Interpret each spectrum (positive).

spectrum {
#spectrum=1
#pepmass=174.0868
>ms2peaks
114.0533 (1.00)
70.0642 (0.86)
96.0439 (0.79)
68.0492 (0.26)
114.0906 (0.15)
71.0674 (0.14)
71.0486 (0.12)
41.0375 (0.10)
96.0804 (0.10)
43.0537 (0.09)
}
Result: Ion C6H12N3O3+, likely [M+H]+ of C6H11N3O3; structure open. Class: Carboxylic acids and derivatives. Estimated probability 0.83. Eluted at 5.1 min.
Assigned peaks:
m/z 41.0375 C3H5+
m/z 43.0537 C3H7+
m/z 68.0492 C4H6N+
m/z 70.0642 C4H8N+
m/z 71.0486 C4H7O+
m/z 96.0439 C5H6NO+
m/z 114.0533 C5H8NO2+
Ranked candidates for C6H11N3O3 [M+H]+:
2-oxoarginine, N=C(N)NCCCC(=O)C(=O)O, p=0.39
5-(hydrazinylmethylideneamino)-2-oxopentanoic acid, NN=CNCCCC(=O)C(=O)O, p=0.04
other, p=0.57

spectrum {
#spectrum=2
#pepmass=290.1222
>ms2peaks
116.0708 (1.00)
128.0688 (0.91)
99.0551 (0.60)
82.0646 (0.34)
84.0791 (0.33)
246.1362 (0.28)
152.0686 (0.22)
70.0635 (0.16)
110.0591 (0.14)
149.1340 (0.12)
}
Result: Losses from the precursor: C6H10O5 to 128.0688, C6H12O6 to 110.0591. Low-mass fragments fit 116.0708 C5H10NO2+, 84.0791 C5H10N+, 70.0635 C4H8N+. Eluted at 5.1 min.

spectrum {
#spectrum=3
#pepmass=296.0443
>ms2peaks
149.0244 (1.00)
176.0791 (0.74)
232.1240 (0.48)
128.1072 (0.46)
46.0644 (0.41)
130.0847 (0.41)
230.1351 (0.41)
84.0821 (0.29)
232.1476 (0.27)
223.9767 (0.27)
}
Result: Low-mass fragments fit 84.0821 C5H10N+, 46.0644 C2H8N+. Eluted at 5.1 min.

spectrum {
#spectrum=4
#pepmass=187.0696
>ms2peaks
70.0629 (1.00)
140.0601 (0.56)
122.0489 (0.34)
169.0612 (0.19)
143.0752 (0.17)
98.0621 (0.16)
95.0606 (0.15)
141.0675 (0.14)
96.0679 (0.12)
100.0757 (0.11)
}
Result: Ion formula probably C7H11N2O4+. This scan alone may not settle the call. Eluted at 5.2 min.

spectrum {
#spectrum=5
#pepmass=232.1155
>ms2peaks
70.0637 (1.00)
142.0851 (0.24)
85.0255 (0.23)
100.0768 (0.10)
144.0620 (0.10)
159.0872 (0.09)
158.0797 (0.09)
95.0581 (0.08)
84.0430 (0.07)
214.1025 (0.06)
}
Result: Ion C10H18NO5+, likely [M+H]+ of C10H17NO5; structure open. This scan alone may not settle the call. Estimated probability 0.71. Eluted at 5.2 min.
Assigned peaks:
m/z 70.0637 C4H8N+
m/z 84.0430 C4H6NO+
m/z 100.0768 C5H10NO+
m/z 142.0851 C7H12NO2+
m/z 158.0797 C7H12NO3+

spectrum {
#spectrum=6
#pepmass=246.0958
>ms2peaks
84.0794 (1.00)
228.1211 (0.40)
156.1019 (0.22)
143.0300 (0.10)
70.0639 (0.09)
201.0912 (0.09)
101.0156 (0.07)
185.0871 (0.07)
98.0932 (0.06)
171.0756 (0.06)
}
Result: Ion C8H17NNaO6+, likely [M+Na]+ of C8H17NO6; structure open. Another ion of the same compound would help confirm this. Estimated probability 0.70. Eluted at 5.2 min.
Assigned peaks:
m/z 70.0639 C4H8N+
m/z 84.0794 C5H10N+
m/z 143.0300 C4H8NaO4+

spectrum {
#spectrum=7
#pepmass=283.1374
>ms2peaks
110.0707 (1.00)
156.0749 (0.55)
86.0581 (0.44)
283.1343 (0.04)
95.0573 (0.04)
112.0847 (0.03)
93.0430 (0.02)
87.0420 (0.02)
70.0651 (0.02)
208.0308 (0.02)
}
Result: [M+H]+ of C12H18N4O4; best candidate, uncertain: CC(=O)NCCCC(=O)NC(Cc1cnc[nH]1)C(=O)O. Estimated probability 0.60. Eluted at 5.2 min.
Assigned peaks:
m/z 110.0707 C5H8N3+
m/z 156.0749 C6H10N3O2+
Ranked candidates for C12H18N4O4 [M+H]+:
CC(=O)NCCCC(=O)NC(Cc1cnc[nH]1)C(=O)O, p=0.60
other, p=0.40

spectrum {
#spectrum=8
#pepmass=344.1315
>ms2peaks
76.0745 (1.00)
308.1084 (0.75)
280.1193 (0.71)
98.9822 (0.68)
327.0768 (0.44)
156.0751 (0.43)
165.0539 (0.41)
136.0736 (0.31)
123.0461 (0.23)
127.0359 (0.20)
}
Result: Ion formula probably C15H22NO8+. Estimated probability 0.57. Eluted at 5.2 min.
Assigned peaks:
m/z 76.0745 C3H10NO+
m/z 136.0736 C8H10NO+
m/z 165.0539 C9H9O3+
m/z 280.1193 C14H18NO5+
m/z 308.1084 C15H18NO6+

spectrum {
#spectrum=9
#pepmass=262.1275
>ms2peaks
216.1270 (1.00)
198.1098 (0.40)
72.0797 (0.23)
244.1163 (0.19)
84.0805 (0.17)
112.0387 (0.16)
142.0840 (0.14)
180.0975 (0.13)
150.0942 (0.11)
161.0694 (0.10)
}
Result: Ion formula C11H20NO6+; adduct and structure open. Class: Carboxylic acids and derivatives. Estimated probability 1.00. Eluted at 5.3 min.
Assigned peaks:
m/z 72.0797 C4H10N+
m/z 84.0805 C5H10N+
m/z 112.0387 C5H6NO2+
m/z 142.0840 C7H12NO2+
m/z 198.1098 C10H16NO3+
m/z 244.1163 C11H18NO5+
Ranked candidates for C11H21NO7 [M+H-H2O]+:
N-(1-Deoxy-1-fructosyl)valine, CC(C)C(NCC1(O)OC(CO)C(O)C1O)C(=O)O, p=0.15
CC(C)C(NCC(=O)C(O)C(O)C(O)CO)C(=O)O, p=0.10
N-(1-deoxy-fructopyranos-1-yl)-valine betaine, CC(C)C(NCC1(O)OCC(O)C(O)C1O)C(=O)O, p=0.04
other, p=0.71

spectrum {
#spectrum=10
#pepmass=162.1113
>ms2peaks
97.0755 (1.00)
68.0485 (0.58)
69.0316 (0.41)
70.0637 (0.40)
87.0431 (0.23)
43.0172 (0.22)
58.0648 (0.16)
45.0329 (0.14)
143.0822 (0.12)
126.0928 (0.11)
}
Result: Ion formula probably C7H16NO3+. Estimated probability 0.74. Eluted at 5.3 min.
Assigned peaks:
m/z 43.0172 C2H3O+
m/z 45.0329 C2H5O+
m/z 58.0648 C3H8N+
m/z 68.0485 C4H6N+
m/z 69.0316 C4H5O+
m/z 70.0637 C4H8N+
m/z 87.0431 C4H7O2+

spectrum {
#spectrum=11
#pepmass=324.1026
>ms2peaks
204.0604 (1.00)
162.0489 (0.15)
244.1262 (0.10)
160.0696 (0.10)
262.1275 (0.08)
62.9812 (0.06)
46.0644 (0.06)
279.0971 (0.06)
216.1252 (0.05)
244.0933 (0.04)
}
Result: Losses from the precursor: C6H10O5 to 162.0489. Low-mass fragments fit 46.0644 C2H8N+. Eluted at 5.3 min.

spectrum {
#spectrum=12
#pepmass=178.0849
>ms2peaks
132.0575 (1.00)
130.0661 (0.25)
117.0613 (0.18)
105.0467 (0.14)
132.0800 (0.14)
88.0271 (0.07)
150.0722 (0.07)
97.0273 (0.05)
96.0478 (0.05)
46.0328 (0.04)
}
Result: [M+H]+ of C10H11NO2; best candidate, uncertain: 1,2,3,4-Tetrahydroisoquinoline-3-carboxylic acid, O=C(O)C1Cc2ccccc2CN1. Estimated probability 0.50. Eluted at 5.4 min.
Assigned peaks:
m/z 97.0273 C5H5O2+
m/z 130.0661 C9H8N+
m/z 132.0800 C9H10N+
Ranked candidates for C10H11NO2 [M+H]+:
1,2,3,4-Tetrahydroisoquinoline-3-carboxylic acid, O=C(O)C1Cc2ccccc2CN1, p=0.50
other, p=0.50

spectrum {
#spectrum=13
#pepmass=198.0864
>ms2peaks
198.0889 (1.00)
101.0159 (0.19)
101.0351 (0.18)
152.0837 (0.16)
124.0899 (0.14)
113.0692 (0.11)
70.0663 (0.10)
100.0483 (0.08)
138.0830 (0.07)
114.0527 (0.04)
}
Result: Ion formula probably C8H12N3O3+. Another ion of the same compound would help confirm this. Eluted at 5.4 min.

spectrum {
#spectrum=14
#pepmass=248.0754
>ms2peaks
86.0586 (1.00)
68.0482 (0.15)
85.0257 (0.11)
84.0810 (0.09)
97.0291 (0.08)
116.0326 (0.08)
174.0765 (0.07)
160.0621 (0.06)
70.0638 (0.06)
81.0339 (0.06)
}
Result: Low-mass fragments fit 116.0326 C4H6NO3+, 86.0586 C4H8NO+, 84.0810 C5H10N+, 70.0638 C4H8N+. Eluted at 5.4 min.

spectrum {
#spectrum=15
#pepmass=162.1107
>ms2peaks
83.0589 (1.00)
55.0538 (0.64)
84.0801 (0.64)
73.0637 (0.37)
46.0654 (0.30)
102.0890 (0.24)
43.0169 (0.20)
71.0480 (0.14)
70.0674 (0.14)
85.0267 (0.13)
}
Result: Ion formula probably C7H16NO3+. Estimated probability 0.78. Eluted at 5.4 min.
Assigned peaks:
m/z 43.0169 C2H3O+
m/z 46.0654 C2H8N+
m/z 55.0538 C4H7+
m/z 71.0480 C4H7O+
m/z 73.0637 C4H9O+
m/z 84.0801 C5H10N+
m/z 85.0267 C4H5O2+
m/z 102.0890 C5H12NO+

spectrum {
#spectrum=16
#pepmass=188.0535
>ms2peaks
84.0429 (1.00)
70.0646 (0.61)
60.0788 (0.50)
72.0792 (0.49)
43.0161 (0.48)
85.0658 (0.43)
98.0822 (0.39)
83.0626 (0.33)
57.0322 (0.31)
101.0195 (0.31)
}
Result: Tentative formulas, best first: C8H11FNOS+ (60% of fragment height); C7H10NO5+ (60% of fragment height). If right, neutral C8H10FNOS, [M+H]+. Assuming C8H11FNOS+: peaks explained: 85.0658 C5H9O+, 84.0429 C4H6NO+, 72.0792 C4H10N+, 70.0646 C4H8N+, 57.0322 C3H5O+, 43.0161 C2H3O+. Eluted at 5.4 min.

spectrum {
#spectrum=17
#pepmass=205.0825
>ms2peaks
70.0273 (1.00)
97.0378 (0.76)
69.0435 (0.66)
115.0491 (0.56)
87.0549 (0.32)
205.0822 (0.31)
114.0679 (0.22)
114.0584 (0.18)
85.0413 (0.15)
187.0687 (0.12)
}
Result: Tentative formulas, best first: C7H13N2O5+ (81% of fragment height). If right, neutral C7H12N2O5, [M+H]+. Assuming C7H13N2O5+: main product ions: 187.0687 C7H11N2O4+, 115.0491 C4H7N2O2+, 97.0378 C4H5N2O+, 87.0549 C3H7N2O+, 70.0273 C3H4NO+, 69.0435 C3H5N2+. Eluted at 5.4 min.

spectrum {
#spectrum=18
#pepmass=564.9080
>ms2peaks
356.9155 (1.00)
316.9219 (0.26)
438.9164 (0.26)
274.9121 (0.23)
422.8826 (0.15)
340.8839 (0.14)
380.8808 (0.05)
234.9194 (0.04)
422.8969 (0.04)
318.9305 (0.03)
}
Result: Likely inorganic or metal-containing ion. Estimated probability 0.80. Eluted at 5.4 min.

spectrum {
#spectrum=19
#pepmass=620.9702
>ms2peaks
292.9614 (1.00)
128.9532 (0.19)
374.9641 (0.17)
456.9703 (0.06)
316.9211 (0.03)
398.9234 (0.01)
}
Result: Likely inorganic or metal-containing ion. Estimated probability 0.80. Eluted at 5.5 min.

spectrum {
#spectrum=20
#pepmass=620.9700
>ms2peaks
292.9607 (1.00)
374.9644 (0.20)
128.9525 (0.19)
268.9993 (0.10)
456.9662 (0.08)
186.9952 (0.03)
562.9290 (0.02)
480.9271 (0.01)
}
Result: Likely inorganic or metal-containing ion. Estimated probability 0.80. Eluted at 5.5 min.

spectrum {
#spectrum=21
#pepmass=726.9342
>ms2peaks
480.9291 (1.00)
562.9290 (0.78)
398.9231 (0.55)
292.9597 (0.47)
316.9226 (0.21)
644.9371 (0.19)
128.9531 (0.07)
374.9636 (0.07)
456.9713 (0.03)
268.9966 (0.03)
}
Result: Probably not a sample metabolite as such: salt cluster ion, C14H24O18PNa6K2+. Estimated probability 0.56. Eluted at 5.5 min.

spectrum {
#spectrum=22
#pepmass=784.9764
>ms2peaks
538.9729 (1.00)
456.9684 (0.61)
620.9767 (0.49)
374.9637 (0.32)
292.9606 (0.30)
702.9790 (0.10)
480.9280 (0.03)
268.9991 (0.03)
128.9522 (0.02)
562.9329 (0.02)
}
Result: Probably not a sample metabolite as such: salt cluster ion, C16H27O20Na9K+. Estimated probability 0.77. Eluted at 5.5 min.

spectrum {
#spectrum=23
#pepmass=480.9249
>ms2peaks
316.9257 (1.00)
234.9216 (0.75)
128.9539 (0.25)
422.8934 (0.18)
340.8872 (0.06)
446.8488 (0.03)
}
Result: Likely inorganic or metal-containing ion. Estimated probability 0.80. Eluted at 5.5 min.

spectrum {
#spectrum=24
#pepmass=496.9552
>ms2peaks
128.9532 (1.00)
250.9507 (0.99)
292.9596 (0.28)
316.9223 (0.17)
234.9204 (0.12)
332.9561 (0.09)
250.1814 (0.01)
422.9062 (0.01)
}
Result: Likely inorganic or metal-containing ion. Estimated probability 0.80. Eluted at 5.5 min.

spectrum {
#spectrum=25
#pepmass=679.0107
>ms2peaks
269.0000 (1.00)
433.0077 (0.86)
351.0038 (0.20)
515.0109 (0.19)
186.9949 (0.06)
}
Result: Probably not a sample metabolite as such: salt cluster ion, C16H24O16Na9+. Estimated probability 0.71. Eluted at 5.5 min.

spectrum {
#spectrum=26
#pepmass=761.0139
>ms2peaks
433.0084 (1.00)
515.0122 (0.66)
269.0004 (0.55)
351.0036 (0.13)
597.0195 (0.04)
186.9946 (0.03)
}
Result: Probably not a sample metabolite as such: salt cluster ion, C18H27O18Na10+. Estimated probability 0.63. Eluted at 5.5 min.

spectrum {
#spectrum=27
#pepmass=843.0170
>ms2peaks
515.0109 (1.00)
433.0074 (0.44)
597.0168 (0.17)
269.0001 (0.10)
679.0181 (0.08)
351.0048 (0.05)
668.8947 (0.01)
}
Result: Probably not a sample metabolite as such: salt cluster ion, C20H30O20Na11+. Estimated probability 0.88. Eluted at 5.5 min.

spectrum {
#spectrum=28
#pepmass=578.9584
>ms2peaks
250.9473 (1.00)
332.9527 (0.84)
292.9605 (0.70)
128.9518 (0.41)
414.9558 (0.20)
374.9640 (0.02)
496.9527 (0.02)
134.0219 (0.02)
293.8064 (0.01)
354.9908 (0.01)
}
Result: Likely inorganic or metal-containing ion. Estimated probability 0.80. Eluted at 5.5 min.

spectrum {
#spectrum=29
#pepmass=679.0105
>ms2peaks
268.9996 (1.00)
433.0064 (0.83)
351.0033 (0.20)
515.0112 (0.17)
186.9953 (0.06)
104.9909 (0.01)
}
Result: Probably not a sample metabolite as such: salt cluster ion, C16H24O16Na9+. Estimated probability 0.71. Eluted at 5.5 min.

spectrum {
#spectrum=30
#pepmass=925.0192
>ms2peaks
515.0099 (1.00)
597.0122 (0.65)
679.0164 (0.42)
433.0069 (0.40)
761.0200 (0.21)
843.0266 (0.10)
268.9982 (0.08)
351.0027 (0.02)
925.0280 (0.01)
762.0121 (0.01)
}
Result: Probably not a sample metabolite as such: salt cluster ion, C22H33O22Na12+. Estimated probability 0.77. Eluted at 5.5 min.

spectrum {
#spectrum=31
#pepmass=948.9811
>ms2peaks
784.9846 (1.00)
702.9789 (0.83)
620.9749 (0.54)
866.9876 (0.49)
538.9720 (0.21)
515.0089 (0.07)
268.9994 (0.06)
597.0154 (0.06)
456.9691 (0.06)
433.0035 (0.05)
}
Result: Probably not a sample metabolite as such: salt cluster ion, C20H33O24Na11K+. Estimated probability 0.79. Eluted at 5.5 min.

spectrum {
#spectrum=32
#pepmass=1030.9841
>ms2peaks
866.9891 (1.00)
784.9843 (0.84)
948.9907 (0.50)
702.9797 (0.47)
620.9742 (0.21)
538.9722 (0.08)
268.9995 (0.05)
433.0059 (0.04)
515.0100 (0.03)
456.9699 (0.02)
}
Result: Probably not a sample metabolite as such: salt cluster ion, C22H36O26Na12K+. Estimated probability 0.75. Eluted at 5.5 min.

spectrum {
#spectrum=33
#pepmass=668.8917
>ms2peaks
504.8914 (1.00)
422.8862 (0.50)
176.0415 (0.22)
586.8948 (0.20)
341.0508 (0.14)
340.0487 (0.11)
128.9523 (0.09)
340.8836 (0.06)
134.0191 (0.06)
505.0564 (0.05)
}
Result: Likely inorganic or metal-containing ion. This scan alone may not settle the call. Estimated probability 0.78. Eluted at 5.5 min.

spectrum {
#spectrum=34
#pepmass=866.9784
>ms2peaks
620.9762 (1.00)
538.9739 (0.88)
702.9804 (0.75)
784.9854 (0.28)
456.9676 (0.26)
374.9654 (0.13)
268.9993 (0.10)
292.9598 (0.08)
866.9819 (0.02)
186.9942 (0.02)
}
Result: Probably not a sample metabolite as such: salt cluster ion, C18H28O20F3Na9K+. Estimated probability 0.70. Eluted at 5.5 min.

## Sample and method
Study design: Metabolites in vinegar were profiled by UPLC-QTOF-MS.
Preparation in this study: UPLC-QTOF-MS of vinegar, positive mode.
Run type: pooled QC
Method: positive mode UPLC-QTOF
Dataset: Analysis of metabolites in vinegar using UPLC-Qtof-MS
Tags: vinegar
Accession: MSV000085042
